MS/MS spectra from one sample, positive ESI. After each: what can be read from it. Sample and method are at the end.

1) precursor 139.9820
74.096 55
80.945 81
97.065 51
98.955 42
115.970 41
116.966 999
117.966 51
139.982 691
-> Unassigned. Retention time: 100 s.

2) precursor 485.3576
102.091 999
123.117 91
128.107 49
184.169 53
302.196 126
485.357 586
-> [M+H]+ of C26H48N2O6, probably CC1(C)CC(OC(=O)CCC(=O)OC2CC(C)(C)N(CCO)C(C)(C)C2)CC(C)(C)N1CCO. (p = 0.72). Retention time: 101 s.
Ranked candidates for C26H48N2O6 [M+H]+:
CC1(C)CC(OC(=O)CCC(=O)OC2CC(C)(C)N(CCO)C(C)(C)C2)CC(C)(C)N1CCO: 0.72
CCON1C(C)(C)CC(OC(=O)CCC(=O)OC2CC(C)(C)N(OCC)C(C)(C)C2)CC1(C)C: 0.04
not listed: 0.24
Annotated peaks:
102.091 C5H12NO+
123.117 C9H15+
128.107 C7H14NO+
184.169 C11H22NO+ (piece *C1CC(C)(C)N(CCO)C(C)(C)C1)
302.196 C15H28NO5+ (piece *OC(=O)CCC(=O)OC1CC(C)(C)N(CCO)C(C)(C)C1)
485.357 C26H49N2O6+ precursor

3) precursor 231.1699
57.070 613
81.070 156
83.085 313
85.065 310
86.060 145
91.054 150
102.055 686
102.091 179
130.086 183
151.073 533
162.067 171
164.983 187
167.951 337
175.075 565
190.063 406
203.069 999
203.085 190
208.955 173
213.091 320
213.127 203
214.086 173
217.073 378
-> Best ion formula, uncertain: C11H23N2O3+. A better scan would help confirm this. Retention time: 101 s.

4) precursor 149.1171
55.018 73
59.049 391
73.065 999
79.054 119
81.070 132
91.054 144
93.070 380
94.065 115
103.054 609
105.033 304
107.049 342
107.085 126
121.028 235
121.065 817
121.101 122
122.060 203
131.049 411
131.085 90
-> Likely formula C7H16O3 ([M+H]+, ion C7H17O3+). Retention time: 102 s.

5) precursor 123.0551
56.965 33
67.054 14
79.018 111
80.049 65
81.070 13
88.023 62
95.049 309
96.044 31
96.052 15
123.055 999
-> Composition C6H7N2O+; not identified further. Retention time: 104 s.

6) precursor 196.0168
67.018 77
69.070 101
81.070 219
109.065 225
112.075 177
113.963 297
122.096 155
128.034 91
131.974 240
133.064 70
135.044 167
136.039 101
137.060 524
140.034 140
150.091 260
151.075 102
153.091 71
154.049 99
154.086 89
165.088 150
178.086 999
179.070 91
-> Low-mass fragments fit 67.018 C4H3O+. Retention time: 104 s.

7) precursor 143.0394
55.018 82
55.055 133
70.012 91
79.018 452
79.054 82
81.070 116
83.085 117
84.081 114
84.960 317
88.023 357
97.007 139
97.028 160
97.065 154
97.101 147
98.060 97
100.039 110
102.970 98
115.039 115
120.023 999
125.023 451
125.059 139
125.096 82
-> Low-mass fragments fit 98.060 C5H8NO+, 97.065 C6H9O+, 81.070 C6H9+, 79.054 C6H7+. Retention time: 105 s.

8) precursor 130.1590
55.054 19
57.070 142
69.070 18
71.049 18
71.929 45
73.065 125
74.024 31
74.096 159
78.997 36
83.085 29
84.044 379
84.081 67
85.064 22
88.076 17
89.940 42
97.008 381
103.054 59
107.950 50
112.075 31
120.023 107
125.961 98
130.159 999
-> Best ion formula, uncertain: C8H20N+. Retention time: 105 s.

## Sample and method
Instrument: Q Exactive
Preparation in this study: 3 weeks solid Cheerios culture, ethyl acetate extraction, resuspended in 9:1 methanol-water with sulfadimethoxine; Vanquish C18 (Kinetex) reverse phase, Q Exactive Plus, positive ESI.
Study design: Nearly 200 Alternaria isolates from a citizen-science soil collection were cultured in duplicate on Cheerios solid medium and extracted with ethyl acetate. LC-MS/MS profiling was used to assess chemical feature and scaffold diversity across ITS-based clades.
Material: fungal culture extract
Extract: ethyl acetate
Method: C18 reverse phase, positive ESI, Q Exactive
Run type: medium control
Time: 3 weeks
Title: Chemical and Genetic Fungal Diversity
Keywords: LCMS, ALTERNARIA
Accession: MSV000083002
